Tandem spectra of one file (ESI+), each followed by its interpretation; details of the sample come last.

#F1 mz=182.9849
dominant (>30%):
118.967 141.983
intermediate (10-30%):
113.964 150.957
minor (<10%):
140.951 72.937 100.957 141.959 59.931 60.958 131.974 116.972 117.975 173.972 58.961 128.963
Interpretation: Reads as inorganic or metal-containing ion. Estimated probability 0.80. RT 5.9 min.

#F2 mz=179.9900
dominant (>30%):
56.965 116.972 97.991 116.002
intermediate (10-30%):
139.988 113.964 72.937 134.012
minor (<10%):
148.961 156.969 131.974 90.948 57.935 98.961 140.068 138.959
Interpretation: Reads as inorganic or metal-containing ion. Estimated probability 0.80. RT 6.0 min.

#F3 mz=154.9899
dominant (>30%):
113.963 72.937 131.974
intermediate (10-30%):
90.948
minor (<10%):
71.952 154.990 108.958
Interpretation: Reads as inorganic or metal-containing ion. Estimated probability 0.80. RT 6.4 min.

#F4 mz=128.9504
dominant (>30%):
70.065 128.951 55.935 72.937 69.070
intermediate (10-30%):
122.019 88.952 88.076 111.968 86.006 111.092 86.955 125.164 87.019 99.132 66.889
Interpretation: Likely iron adduct ion: FeC2H3NO2+. This scan alone may not settle the call. Estimated probability 0.95. RT 5.7 min.

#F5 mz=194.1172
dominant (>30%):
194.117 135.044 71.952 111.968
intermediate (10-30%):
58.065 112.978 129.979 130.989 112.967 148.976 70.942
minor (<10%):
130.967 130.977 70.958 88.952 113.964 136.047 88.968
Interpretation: Ion C11H16NO2+, likely [M]+ of C11H16NO2; structure open. RT 6.1 min.

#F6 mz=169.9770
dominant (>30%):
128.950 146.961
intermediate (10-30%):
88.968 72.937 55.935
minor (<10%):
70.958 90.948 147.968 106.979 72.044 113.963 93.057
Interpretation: Reads as inorganic or metal-containing ion. Estimated probability 0.80. RT 6.2 min.

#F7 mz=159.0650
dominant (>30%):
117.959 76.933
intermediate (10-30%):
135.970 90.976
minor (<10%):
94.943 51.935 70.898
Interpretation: Reads as inorganic or metal-containing ion. Estimated probability 0.80. RT 5.9 min.

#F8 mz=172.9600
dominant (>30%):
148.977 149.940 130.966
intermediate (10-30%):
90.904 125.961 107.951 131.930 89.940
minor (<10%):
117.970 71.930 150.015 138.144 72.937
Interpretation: Reads as inorganic or metal-containing ion. Estimated probability 0.80. RT 6.6 min.

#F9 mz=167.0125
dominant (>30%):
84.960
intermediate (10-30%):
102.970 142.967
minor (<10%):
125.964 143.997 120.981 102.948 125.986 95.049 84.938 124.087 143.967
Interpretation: Reads as inorganic or metal-containing ion. Estimated probability 0.80. RT 6.1 min.

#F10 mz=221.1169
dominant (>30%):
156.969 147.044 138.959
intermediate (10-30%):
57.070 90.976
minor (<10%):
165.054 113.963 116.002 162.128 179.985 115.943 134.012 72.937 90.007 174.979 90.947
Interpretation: Ion C13H17O3+, likely [M+H]+ of C13H16O3; structure open. Some main peaks are unassigned, so the spectrum may be mixed. RT 6.0 min.

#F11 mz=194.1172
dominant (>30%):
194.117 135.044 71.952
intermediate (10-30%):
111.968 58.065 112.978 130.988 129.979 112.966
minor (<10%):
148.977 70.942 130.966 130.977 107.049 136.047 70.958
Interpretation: Ion C11H16NO2+, likely [M]+ of C11H16NO2; structure open. RT 6.6 min.

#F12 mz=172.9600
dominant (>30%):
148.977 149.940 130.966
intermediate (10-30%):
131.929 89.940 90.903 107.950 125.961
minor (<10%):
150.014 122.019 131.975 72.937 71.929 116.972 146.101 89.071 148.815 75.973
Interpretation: Reads as inorganic or metal-containing ion. Estimated probability 0.80. RT 6.2 min.

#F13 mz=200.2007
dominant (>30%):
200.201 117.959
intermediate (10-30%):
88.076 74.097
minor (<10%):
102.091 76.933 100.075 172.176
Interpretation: Ion C12H26NO+, likely [M+H]+ of C12H25NO; structure open. RT 6.0 min.

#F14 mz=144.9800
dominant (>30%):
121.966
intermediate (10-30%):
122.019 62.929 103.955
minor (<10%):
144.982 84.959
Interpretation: Reads as inorganic or metal-containing ion. Estimated probability 0.80. RT 6.6 min.

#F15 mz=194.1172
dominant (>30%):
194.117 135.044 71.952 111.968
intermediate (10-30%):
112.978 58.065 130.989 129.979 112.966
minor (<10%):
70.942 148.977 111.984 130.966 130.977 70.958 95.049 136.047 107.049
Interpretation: Ion C11H16NO2+, likely [M]+ of C11H16NO2; structure open. RT 5.8 min.

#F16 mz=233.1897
dominant (>30%):
233.188 [precursor]
intermediate (10-30%):
217.158 [C15H21O+ loss of CH4]
minor (<10%):
228.817 115.029 124.131
Interpretation: Ion C16H25O+, likely [M+H]+ of C16H24O; structure open. Estimated probability 0.83. RT 5.8 min.
Possible structures for C16H24O [M+H]+ (probability): 1-(2,6,6-Trimethyl-2-cyclohexen-1-yl)-1,6-heptadien-3-one, C=CCCC(=O)C=CC1C(C)=CCCC1(C)C 0.32; 5,5,9,10-tetramethyltricyclo[4.3.3.01,6]dodec-8-en-7-one, CC1=CC(=O)C23CCC(C)C12CCCC3(C)C 0.03; something else 0.65

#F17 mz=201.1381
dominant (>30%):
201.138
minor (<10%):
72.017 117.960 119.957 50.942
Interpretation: Tentative composition C13H17N2+. This scan alone may not settle the call. RT 6.0 min.

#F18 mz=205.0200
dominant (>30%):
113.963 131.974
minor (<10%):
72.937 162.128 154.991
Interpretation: Reads as inorganic or metal-containing ion. Estimated probability 0.80. RT 6.1 min.

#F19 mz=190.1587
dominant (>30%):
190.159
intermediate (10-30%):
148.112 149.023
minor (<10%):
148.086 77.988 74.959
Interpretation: Ion formula C13H20N+; adduct and structure open. RT 6.4 min.

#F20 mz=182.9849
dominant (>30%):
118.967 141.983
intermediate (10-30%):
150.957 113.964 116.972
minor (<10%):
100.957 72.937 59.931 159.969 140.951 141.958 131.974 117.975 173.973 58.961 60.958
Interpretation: Reads as inorganic or metal-containing ion. Estimated probability 0.80. RT 6.2 min.

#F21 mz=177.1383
dominant (>30%):
177.137 [precursor] 134.096 [C9H12N+ loss of C2H5N]
intermediate (10-30%):
119.049
minor (<10%):
123.903 91.054 [C7H7+ loss of C4H10N2] 120.021 115.982 66.076 58.065 [C3H8N+]
Interpretation: Ion C11H17N2+, likely [M+H]+ of C11H16N2; structure open. Estimated probability 0.87. RT 6.0 min.
Possible structures for C11H16N2 [M+H]+ (probability): 1-(3-Methylphenyl)piperazine, Cc1cccc(N2CCNCC2)c1 0.20; 1-(4-methylphenyl)piperazine, Cc1ccc(N2CCNCC2)cc1 0.05; Ortho-Methylphenylpiperazine, Cc1ccccc1N1CCNCC1 0.03; 1-methyl-3-phenylpiperazine, CN1CCNC(c2ccccc2)C1 0.03; something else 0.69

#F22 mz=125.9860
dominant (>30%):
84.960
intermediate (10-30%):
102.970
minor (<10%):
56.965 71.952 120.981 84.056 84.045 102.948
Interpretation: Likely calcium adduct ion: CaC3H4NO2+. Estimated probability 0.65. RT 6.5 min.

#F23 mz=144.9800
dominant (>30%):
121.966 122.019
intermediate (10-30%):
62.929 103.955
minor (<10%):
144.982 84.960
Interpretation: Reads as inorganic or metal-containing ion. Estimated probability 0.80. RT 6.1 min.

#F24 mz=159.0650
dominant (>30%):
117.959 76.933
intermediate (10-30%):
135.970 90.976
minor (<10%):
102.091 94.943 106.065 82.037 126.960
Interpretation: Reads as inorganic or metal-containing ion. Estimated probability 0.80. RT 6.5 min.

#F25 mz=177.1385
dominant (>30%):
177.138 [precursor] 134.096 [C9H12N+ loss of C2H5N]
intermediate (10-30%):
119.049
minor (<10%):
153.936 58.066 [C3H8N+] 111.968 88.022 83.066 91.054 [C7H7+ loss of C4H10N2]
Interpretation: Ion C11H17N2+, likely [M+H]+ of C11H16N2; structure open. Estimated probability 0.88. RT 6.5 min.
Possible structures for C11H16N2 [M+H]+ (probability): 1-(3-Methylphenyl)piperazine, Cc1cccc(N2CCNCC2)c1 0.20; 1-(4-methylphenyl)piperazine, Cc1ccc(N2CCNCC2)cc1 0.05; Ortho-Methylphenylpiperazine, Cc1ccccc1N1CCNCC1 0.03; 1-methyl-3-phenylpiperazine, CN1CCNC(c2ccccc2)C1 0.03; something else 0.69

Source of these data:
Acquired on: Q Exactive
Study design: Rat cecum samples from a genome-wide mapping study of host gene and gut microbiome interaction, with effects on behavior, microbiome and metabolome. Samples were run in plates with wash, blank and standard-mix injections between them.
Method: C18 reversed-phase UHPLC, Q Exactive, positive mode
Run type: blank
Data set: SEED - Rat Cecum
